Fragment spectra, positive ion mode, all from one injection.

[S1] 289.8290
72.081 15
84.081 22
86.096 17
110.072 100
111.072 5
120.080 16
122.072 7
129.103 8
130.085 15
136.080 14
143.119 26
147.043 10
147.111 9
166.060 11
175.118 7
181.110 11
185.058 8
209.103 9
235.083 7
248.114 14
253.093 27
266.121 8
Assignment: Small ions: 86.096 C5H12N+, 84.081 C5H10N+, 72.081 C4H10N+. Often a marker: 86.096 (leucine or isoleucine immonium), 84.081 (lysine or pipecolate immonium); isomers are possible. Eluted at 1.0 min.

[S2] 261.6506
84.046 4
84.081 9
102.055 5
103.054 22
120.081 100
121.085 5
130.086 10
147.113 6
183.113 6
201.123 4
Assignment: Unassigned. Eluted at 1.7 min.

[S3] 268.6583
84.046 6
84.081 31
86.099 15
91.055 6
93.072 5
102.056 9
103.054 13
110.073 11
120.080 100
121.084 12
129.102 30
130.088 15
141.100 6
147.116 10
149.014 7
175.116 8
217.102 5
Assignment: Unassigned. Eluted at 1.5 min.

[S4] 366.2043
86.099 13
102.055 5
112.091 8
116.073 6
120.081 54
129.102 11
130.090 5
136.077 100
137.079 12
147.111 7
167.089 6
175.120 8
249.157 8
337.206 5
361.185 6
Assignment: C18H28N3O5+; most likely C18H27N3O5 as [M+H]+. No structure assigned. This scan alone may not settle the call. Eluted at 1.9 min.

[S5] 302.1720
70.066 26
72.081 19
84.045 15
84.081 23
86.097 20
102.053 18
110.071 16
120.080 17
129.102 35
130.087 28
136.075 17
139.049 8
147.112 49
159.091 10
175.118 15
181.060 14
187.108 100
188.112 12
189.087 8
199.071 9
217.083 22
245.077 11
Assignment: Assigned ions: 217.083 C8H13N2O5+, 187.108 C8H15N2O3+, 130.087 C6H12NO2+, 86.097 C5H12N+, 84.081 C5H10N+, 70.066 C4H8N+. Best ion formula, uncertain: C13H24N3O5+. Eluted at 0.8 min.

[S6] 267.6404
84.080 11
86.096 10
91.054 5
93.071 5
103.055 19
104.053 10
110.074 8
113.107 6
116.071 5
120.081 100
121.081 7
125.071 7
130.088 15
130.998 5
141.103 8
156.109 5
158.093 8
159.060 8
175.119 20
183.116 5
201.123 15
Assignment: No confident match or formula. Eluted at 1.6 min.

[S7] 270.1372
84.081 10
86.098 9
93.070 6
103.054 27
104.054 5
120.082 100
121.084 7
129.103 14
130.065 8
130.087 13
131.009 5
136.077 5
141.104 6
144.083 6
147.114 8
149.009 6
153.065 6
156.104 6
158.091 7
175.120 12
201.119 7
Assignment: Small ions: 103.054 C8H7+, 93.070 C7H9+, 84.081 C5H10N+. Eluted at 1.6 min.

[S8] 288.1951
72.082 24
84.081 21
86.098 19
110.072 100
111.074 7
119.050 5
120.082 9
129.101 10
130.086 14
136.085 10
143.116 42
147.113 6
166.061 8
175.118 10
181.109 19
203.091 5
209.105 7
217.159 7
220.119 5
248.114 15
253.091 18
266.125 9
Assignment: Small ions: 84.081 C5H10N+, 72.082 C4H10N+. Often a marker: 84.081 (lysine or pipecolate immonium); isomers are possible. Eluted at 1.0 min.

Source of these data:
Species: Mus musculus
Instrument: impact
Method: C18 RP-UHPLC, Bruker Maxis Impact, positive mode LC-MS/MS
